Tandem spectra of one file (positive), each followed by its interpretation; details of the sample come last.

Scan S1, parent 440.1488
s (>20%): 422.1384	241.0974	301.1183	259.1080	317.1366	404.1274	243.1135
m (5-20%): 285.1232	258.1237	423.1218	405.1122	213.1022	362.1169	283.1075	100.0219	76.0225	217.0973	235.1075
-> Likely formula C19H25N3O7S ([M+H]+, ion C19H26N3O7S+). CE 27.5.
Peaks: 76.0225: C2H6NS+; 100.0219: C4H6NS+; 213.1022: C13H13N2O+; 217.0973: C12H13N2O2+; 235.1075: C12H15N2O3+; 241.0974: C14H13N2O2+; 243.1135: C14H15N2O2+; 258.1237: C14H16N3O2+; 259.1080: C14H15N2O3+; 283.1075: C16H15N2O3+; 285.1232: C16H17N2O3+; 301.1183: C16H17N2O4+; 362.1169: C17H20N3O4S+ (C2H6O3 lost); 404.1274: C19H22N3O5S+ (2 H2O lost); 405.1122: C19H21N2O6S+ (H2O + NH3 lost); 422.1384: C19H24N3O6S+ (H2O lost); 423.1218: C19H23N2O7S+ (NH3 lost)

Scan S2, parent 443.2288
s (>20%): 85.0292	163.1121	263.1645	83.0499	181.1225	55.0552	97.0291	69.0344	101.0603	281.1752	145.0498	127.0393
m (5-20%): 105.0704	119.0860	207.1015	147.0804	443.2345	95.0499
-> Precursor loses C6H10O5 to 281.1752, C6H12O6 to 263.1645. Small ions: 163.1121 C11H15O+, 147.0804 C10H11O+, 145.0498 C6H9O4+, 127.0393 C6H7O3+, 119.0860 C9H11+, 105.0704 C8H9+, 101.0603 C5H9O2+, 97.0291 C5H5O2+. CE 27.5.

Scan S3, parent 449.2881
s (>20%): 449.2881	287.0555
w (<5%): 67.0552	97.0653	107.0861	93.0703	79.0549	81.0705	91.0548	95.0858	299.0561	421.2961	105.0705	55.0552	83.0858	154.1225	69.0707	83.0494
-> Small ions: 107.0861 C8H11+, 105.0705 C8H9+, 97.0653 C6H9O+, 95.0858 C7H11+, 93.0703 C7H9+, 91.0548 C7H7+, 81.0705 C6H9+, 79.0549 C6H7+. CE 27.5.

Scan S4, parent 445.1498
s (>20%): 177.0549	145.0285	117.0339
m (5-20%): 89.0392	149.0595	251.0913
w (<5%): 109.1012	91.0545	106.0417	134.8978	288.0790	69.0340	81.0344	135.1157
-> [M+H]+ of C23H24O9; best candidate, uncertain: Diferuloyl glycerol, COc1cc(C=CC(=O)OCC(O)COC(=O)C=Cc2ccc(O)c(OC)c2)ccc1O. CE 27.5.
Candidates for C23H24O9 [M+H]+, with the chance of each: 59% Diferuloyl glycerol, COc1cc(C=CC(=O)OCC(O)COC(=O)C=Cc2ccc(O)c(OC)c2)ccc1O; 26% 1,2-diferuloyl-glycerol, COc1cc(C=CC(=O)OCC(CO)OC(=O)C=Cc2ccc(O)c(OC)c2)ccc1O; 15% not listed
Peaks: 89.0392: C7H5+; 117.0339: C8H5O+; 145.0285: C9H5O2+; 149.0595: C9H9O2+; 177.0549: C10H9O3+; 251.0913: C13H15O5+

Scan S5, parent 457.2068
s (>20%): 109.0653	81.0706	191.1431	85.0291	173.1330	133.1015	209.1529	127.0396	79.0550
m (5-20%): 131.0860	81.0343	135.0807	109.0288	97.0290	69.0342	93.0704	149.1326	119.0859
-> Likely formula C22H32O10 ([M+H]+, ion C22H33O10+). CE 27.5.
Candidates for C22H32O10 [M+H]+, with the chance of each: 8% CC1=CC(=O)CC(C)(C)C1C=CC(C)OC1OC(COC(=O)CC(=O)O)C(O)C(O)C1O (in silico); 4% CC(=O)C=CC1=C(C)CC(OC2OC(COC(=O)CC(=O)O)C(O)C(O)C2O)CC1(C)C (in silico); 88% not listed
Peaks: 69.0342: C4H5O+; 79.0550: C6H7+; 81.0343: C5H5O+; 81.0706: C6H9+; 85.0291: C4H5O2+; 93.0704: C7H9+; 97.0290: C5H5O2+; 109.0288: C6H5O2+; 109.0653: C7H9O+; 119.0859: C9H11+; 127.0396: C6H7O3+; 131.0860: C10H11+; 133.1015: C10H13+; 135.0807: C9H11O+; 149.1326: C11H17+; 173.1330: C13H17+; 191.1431: C13H19O+

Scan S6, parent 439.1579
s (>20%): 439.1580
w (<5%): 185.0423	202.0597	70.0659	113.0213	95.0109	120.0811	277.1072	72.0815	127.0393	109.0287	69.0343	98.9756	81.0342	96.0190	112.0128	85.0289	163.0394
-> Small ions: 127.0393 C6H7O3+, 120.0811 C8H10N+, 109.0287 C6H5O2+, 85.0289 C4H5O2+. CE 27.5.

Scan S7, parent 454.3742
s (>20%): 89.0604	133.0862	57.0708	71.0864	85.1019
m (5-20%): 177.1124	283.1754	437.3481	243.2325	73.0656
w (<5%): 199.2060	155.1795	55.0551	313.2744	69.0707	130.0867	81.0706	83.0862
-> Tentatively CCCCCCCCCCCOCCOCCOCCOCCOCCOCCO or a related isomer (C23H48O7, [M+NH4]+). CE 27.5.
Candidates for C23H48O7 [M+NH4]+, with the chance of each: 66% CCCCCCCCCCCOCCOCCOCCOCCOCCOCCO; 34% not listed
Peaks: 55.0551: C4H7+; 57.0708: C4H9+; 71.0864: C5H11+; 73.0656: C4H9O+; 85.1019: C6H13+; 89.0604: C4H9O2+; 133.0862: C6H13O3+; 155.1795: C11H23+; 177.1124: C8H17O4+; 199.2060: C13H27O+; 243.2325: C15H31O2+; 283.1754: C12H27O7+; 437.3481: C23H49O7+ (NH3 lost)

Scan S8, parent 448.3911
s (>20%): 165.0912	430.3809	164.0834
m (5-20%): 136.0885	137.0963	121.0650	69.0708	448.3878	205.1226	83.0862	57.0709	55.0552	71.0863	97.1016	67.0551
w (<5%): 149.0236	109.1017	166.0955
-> Precursor loses H2O to 430.3809. Formula candidates: C27H50N3O2+, score 0.61. If right, neutral C27H49N3O2, [M+H]+. If C27H50N3O2+: main product ions: 430.3809 C27H48N3O+, 205.1226 C13H17O2+, 165.0912 C10H13O2+, 137.0963 C9H13O+, 121.0650 C8H9O+, 109.1017 C8H13+, 97.1016 C7H13+, 83.0862 C6H11+, 71.0863 C5H11+, 69.0708 C5H9+, 67.0551 C5H7+, 57.0709 C4H9+, 55.0552 C4H7+. CE 27.5.

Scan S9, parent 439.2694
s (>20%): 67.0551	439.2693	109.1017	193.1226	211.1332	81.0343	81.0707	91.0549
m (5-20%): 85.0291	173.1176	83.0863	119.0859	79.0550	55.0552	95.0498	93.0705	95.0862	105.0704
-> Likely formula C24H38O7 ([M+H]+, ion C24H39O7+). CE 27.5.
Peaks: 55.0552: C4H7+; 67.0551: C5H7+; 79.0550: C6H7+; 81.0343: C5H5O+; 81.0707: C6H9+; 83.0863: C6H11+; 85.0291: C4H5O2+; 91.0549: C7H7+; 93.0705: C7H9+; 95.0498: C6H7O+; 95.0862: C7H11+; 105.0704: C8H9+; 109.1017: C8H13+; 119.0859: C9H11+; 173.1176: C9H17O3+; 193.1226: C12H17O2+; 211.1332: C12H19O3+; 439.2693: C24H39O7+ (precursor)

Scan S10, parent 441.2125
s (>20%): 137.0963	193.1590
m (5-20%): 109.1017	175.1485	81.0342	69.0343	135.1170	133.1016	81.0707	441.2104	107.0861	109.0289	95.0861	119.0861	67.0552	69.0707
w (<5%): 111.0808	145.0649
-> Likely formula C22H32O9 ([M+H]+, ion C22H33O9+). CE 27.5.
Peaks: 67.0552: C5H7+; 69.0343: C4H5O+; 69.0707: C5H9+; 81.0342: C5H5O+; 81.0707: C6H9+; 95.0861: C7H11+; 107.0861: C8H11+; 109.0289: C6H5O2+; 109.1017: C8H13+; 111.0808: C7H11O+; 119.0861: C9H11+; 133.1016: C10H13+; 135.1170: C10H15+; 137.0963: C9H13O+; 145.0649: C10H9O+; 175.1485: C13H19+; 193.1590: C13H21O+; 441.2104: C22H33O9+ (precursor)

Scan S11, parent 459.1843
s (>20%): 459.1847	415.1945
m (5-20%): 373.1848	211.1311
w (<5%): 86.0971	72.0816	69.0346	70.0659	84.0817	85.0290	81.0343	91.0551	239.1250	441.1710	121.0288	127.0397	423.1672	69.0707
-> Likely formula C19H32O11 ([M+Na]+, ion C19H32NaO11+). CE 27.5.
Peaks: 69.0346: C4H5O+; 85.0290: C4H5O2+; 211.1311: C10H20NaO3+; 373.1848: C16H30NaO8+ (C3H2O3 lost); 415.1945: C18H32NaO9+ (CO2 lost); 459.1847: C19H32NaO11+ (precursor)

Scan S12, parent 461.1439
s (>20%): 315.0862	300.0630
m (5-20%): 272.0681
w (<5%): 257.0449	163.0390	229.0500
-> Tentative composition C23H25O10+. CE 27.5.
Peaks: 257.0449: C14H9O5+; 300.0630: C16H12O6+•; 315.0862: C17H15O6+

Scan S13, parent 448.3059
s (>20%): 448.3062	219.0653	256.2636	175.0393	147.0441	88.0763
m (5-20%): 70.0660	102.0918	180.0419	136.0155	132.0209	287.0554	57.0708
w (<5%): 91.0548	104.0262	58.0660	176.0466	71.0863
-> Tentative composition C26H42NO5+. CE 27.5.
Peaks: 57.0708: C4H9+; 70.0660: C4H8N+; 88.0763: C4H10NO+; 102.0918: C5H12NO+; 136.0155: C7H4O3+•; 147.0441: C9H7O2+; 175.0393: C10H7O3+; 180.0419: C9H8O4+•; 219.0653: C12H11O4+; 256.2636: C16H34NO+; 448.3062: C26H42NO5+ (precursor)

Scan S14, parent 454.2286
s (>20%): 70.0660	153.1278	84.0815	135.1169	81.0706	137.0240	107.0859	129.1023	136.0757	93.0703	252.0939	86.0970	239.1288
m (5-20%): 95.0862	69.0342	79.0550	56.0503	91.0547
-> Tentative composition C19H36NO11+. CE 27.5.
Peaks: 69.0342: C4H5O+; 79.0550: C6H7+; 81.0706: C6H9+; 91.0547: C7H7+; 93.0703: C7H9+; 95.0862: C7H11+; 107.0859: C8H11+; 135.1169: C10H15+; 137.0240: C7H5O3+; 153.1278: C10H17O+; 239.1288: C13H19O4+

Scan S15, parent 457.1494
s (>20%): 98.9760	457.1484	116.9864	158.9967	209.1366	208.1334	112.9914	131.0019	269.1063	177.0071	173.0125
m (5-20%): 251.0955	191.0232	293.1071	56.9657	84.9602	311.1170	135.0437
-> No confident match or formula. CE 27.5.

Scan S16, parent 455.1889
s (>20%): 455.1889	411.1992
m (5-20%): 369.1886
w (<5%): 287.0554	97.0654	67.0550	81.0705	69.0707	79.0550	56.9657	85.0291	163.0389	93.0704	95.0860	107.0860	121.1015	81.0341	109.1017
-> Precursor loses CO2 to 411.1992, C3H2O3 to 369.1886. Small ions: 121.1015 C9H13+, 109.1017 C8H13+, 107.0860 C8H11+, 97.0654 C6H9O+, 95.0860 C7H11+, 93.0704 C7H9+, 85.0291 C4H5O2+, 81.0705 C6H9+, 81.0341 C5H5O+. Formula candidates: C20H32NaO10+, score 0.32; C17H31N2O12+, score 0.08. CE 27.5.

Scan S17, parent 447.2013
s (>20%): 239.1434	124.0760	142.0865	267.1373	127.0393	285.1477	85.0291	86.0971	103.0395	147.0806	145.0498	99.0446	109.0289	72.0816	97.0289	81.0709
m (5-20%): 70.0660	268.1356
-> Precursor loses C6H10O5 to 285.1477, C6H12O6 to 267.1373. Small ions: 145.0498 C6H9O4+, 142.0865 C7H12NO2+, 127.0393 C6H7O3+, 124.0760 C7H10NO+, 109.0289 C6H5O2+, 103.0395 C4H7O3+, 99.0446 C5H7O2+, 97.0289 C5H5O2+, 86.0971 C5H12N+. CE 27.5.

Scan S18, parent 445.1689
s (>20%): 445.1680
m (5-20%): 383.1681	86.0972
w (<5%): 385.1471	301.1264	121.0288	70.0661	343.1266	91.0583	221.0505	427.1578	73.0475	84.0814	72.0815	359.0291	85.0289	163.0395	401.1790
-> Precursor loses H2O to 427.1578, CO2 to 401.1790. Small ions: 85.0289 C4H5O2+, 84.0814 C5H10N+. CE 27.5.

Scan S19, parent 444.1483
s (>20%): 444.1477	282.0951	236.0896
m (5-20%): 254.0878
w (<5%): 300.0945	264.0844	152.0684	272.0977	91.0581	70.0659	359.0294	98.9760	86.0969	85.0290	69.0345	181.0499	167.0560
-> Tentative composition C17H27NNaO11+. CE 27.5.
Peaks: 152.0684: C6H11NNaO2+; 236.0896: C10H15NNaO4+; 254.0878: C8H16NO8+; 264.0844: C11H15NNaO5+; 272.0977: C8H18NO9+; 282.0951: C11H17NNaO6+; 444.1477: C17H27NNaO11+ (precursor)

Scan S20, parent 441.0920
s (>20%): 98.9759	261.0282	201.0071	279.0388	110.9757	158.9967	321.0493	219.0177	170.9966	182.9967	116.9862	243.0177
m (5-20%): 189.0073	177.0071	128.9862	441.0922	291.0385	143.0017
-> Reads as metal adduct ion. CE 27.5.

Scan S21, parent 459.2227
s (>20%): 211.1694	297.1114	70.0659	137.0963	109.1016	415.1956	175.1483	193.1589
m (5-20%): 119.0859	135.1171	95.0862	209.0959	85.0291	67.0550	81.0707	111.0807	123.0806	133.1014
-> Precursor loses C12H20O10 to 135.1171. Small ions: 137.0963 C9H13O+, 135.1171 C10H15+, 133.1014 C10H13+, 123.0806 C8H11O+, 119.0859 C9H11+, 111.0807 C7H11O+, 109.1016 C8H13+, 95.0862 C7H11+. CE 27.5.

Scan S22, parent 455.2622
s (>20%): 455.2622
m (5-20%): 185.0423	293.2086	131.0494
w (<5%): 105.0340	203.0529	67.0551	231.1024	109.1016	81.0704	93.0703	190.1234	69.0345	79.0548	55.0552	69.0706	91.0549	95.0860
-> Likely formula C22H40O8 ([M+Na]+, ion C22H40NaO8+). CE 27.5.
Peaks: 55.0552: C4H7+; 67.0551: C5H7+; 69.0345: C4H5O+; 69.0706: C5H9+; 79.0548: C6H7+; 81.0704: C6H9+; 91.0549: C7H7+; 93.0703: C7H9+; 95.0860: C7H11+; 105.0340: C7H5O+; 109.1016: C8H13+; 131.0494: C9H7O+; 185.0423: C6H10NaO5+; 203.0529: C6H12NaO6+; 231.1024: C14H15O3+; 293.2086: C16H30NaO3+; 455.2622: C22H40NaO8+ (precursor)

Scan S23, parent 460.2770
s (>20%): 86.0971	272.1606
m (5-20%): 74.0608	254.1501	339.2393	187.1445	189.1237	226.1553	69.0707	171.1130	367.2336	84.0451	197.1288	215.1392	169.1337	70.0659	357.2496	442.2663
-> Tentative composition C20H38N5O7+. CE 27.5.
Peaks: 69.0707: C5H9+; 70.0659: C4H8N+; 74.0608: C3H8NO+; 84.0451: C4H6NO+; 86.0971: C5H12N+; 169.1337: C9H17N2O+; 171.1130: C8H15N2O2+; 187.1445: C9H19N2O2+; 189.1237: C8H17N2O3+; 197.1288: C10H17N2O2+; 215.1392: C10H19N2O3+; 226.1553: C11H20N3O2+; 254.1501: C12H20N3O3+; 272.1606: C12H22N3O4+; 357.2496: C17H33N4O4+; 442.2663: C20H36N5O6+ (H2O lost)

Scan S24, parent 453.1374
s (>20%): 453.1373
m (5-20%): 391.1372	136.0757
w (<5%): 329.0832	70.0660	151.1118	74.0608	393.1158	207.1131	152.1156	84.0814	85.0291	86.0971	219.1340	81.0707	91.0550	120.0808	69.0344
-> Precursor loses C2H4O2 to 393.1158. Small ions: 151.1118 C10H15O+, 136.0757 C8H10NO+, 120.0808 C8H10N+, 86.0971 C5H12N+, 84.0814 C5H10N+. CE 27.5.

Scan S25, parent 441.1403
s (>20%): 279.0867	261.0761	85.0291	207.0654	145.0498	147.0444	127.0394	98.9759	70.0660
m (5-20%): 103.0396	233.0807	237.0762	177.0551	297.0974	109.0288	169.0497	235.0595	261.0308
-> Precursor loses C6H10O5 to 279.0867, C6H12O6 to 261.0761. Small ions: 169.0497 C8H9O4+, 145.0498 C6H9O4+, 127.0394 C6H7O3+, 109.0288 C6H5O2+, 103.0396 C4H7O3+. CE 27.5.

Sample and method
Species named by the depositors: Juncus setchuensis
Acquired on: Q Exactive
Dataset: Reference metabolome of Juncus setchuensis, several tissues, redundant spectra removed
